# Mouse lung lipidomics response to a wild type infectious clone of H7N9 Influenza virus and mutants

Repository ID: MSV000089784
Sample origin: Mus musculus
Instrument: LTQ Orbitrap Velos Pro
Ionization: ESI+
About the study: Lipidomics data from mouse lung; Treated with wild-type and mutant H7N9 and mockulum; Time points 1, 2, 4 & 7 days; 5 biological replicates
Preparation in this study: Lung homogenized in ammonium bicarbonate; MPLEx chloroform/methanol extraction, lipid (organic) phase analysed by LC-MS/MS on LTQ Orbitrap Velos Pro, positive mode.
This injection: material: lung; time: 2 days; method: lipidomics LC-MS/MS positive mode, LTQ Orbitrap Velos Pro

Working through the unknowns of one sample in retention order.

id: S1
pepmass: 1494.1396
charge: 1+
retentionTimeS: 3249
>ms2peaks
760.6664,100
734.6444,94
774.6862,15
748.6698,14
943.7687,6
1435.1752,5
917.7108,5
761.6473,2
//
Ion formula probably C80H164N2NaO16P2+. This ion alone may not settle the call. Much of the strong signal is not assigned to this ion.

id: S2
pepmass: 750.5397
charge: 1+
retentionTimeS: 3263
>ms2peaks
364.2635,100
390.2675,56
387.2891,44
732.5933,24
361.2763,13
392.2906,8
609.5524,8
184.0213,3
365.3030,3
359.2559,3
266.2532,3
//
Ion formula probably C43H77NO7P+. Estimated probability 0.79.
Peak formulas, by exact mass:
361.2763 C26H35N+•
364.2635 C25H34NO+
387.2891 C25H39O3+
392.2906 C20H43NO4P+

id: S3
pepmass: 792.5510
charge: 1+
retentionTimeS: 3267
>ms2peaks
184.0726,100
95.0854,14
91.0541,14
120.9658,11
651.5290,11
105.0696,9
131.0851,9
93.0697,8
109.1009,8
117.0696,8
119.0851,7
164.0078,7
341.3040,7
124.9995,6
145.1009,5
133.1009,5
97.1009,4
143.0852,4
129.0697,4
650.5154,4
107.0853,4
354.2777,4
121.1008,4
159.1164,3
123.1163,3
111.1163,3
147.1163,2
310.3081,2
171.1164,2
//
Ion formula probably C45H79NO8P+. Class: Glycerophospholipids. Estimated probability 0.85.
Peak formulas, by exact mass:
91.0541 C7H7+
93.0697 C7H9+
95.0854 C7H11+
97.1009 C7H13+
105.0696 C8H9+
109.1009 C8H13+
117.0696 C9H9+
119.0851 C9H11+
124.9995 C2H6O4P+
131.0851 C10H11+
133.1009 C10H13+
145.1009 C11H13+
184.0726 C5H15NO4P+
341.3040 C21H41O3+

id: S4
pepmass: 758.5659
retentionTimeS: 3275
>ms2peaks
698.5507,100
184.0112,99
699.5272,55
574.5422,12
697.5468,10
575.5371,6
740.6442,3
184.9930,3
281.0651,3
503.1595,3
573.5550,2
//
Ion formula probably C42H81NO8P+. This scan alone may not settle the call.

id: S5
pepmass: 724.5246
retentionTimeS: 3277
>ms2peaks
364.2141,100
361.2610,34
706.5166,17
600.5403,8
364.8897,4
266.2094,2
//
Composition C41H75NO7P+; not identified further. Class: Glycerophospholipids. This scan alone may not settle the call. Estimated probability 0.98.
Peak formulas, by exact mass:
361.2610 C22H35NO3+•
364.2141 C21H33O3P+•
706.5166 C41H73NO6P+ loss of H2O

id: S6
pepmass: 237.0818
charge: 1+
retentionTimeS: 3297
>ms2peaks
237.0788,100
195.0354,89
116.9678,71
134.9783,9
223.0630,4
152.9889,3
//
Reads as calcium adduct ion (CaC8H21O3S+). Estimated probability 0.93.

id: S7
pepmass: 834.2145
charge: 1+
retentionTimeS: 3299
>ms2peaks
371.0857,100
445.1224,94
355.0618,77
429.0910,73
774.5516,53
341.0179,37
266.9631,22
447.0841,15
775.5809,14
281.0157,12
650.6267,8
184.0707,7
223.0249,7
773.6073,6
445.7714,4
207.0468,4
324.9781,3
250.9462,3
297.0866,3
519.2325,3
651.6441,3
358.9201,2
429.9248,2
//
Likely siloxane background ion. This scan alone may not settle the call. Estimated probability 0.93.

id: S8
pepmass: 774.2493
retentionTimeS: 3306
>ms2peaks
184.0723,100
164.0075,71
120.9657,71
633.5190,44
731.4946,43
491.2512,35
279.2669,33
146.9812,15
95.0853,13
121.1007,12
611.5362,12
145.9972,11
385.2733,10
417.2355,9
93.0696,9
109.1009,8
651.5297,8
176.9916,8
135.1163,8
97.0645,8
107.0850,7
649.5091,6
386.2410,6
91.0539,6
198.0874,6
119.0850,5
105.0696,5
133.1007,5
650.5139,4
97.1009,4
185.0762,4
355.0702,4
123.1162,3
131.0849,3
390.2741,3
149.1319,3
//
By mass alone: 135.1163 C10H15+, 121.1007 C9H13+, 119.0850 C9H11+, 109.1009 C8H13+, 107.0850 C8H11+, 97.0645 C6H9O+, 95.0853 C7H11+, 93.0696 C7H9+, 91.0539 C7H7+.

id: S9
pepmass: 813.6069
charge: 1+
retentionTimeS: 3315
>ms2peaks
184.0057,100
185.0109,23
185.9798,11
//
Tentatively the lipid PE 40:4 (C45H82NO8P, [M+NH4]+). Estimated probability 0.61.
Peak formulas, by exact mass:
185.9798 C2H5NO7P+

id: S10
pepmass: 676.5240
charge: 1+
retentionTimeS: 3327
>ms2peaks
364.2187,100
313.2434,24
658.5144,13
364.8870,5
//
Composition C37H75NO7P+; not identified further. This scan alone may not settle the call.

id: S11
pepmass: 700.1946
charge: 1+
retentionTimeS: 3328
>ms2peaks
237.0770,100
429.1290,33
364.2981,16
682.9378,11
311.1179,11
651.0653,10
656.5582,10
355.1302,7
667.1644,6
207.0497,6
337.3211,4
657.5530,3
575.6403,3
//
Likely siloxane background ion. This scan alone may not settle the call. Estimated probability 0.93.

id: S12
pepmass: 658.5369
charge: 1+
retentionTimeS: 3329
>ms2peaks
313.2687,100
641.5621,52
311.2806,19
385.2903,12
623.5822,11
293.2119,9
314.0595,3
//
Ion formula probably C41H72NO5+. This scan alone may not settle the call. Much of the strong signal is not assigned to this ion.

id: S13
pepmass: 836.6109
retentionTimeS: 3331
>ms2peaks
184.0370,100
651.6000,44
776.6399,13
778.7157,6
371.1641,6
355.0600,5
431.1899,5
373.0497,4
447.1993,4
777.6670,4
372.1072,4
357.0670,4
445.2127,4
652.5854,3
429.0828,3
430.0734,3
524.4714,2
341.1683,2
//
Tentatively the lipid PC 40:5 (C48H86NO8P, [M+H]+). Estimated probability 0.59.
Peak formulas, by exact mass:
184.0370 C4H11NO5P+
371.1641 C25H23O3+

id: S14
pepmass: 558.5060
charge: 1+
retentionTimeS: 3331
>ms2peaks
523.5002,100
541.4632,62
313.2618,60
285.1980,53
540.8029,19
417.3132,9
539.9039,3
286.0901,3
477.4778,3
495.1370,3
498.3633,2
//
Ion formula probably C33H68NO5+. This scan alone may not settle the call.

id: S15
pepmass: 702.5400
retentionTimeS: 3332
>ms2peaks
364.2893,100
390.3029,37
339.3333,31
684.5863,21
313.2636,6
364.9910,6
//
Composition C39H77NO7P+; not identified further. Class: Glycerophospholipids. This scan alone may not settle the call. Estimated probability 0.97.
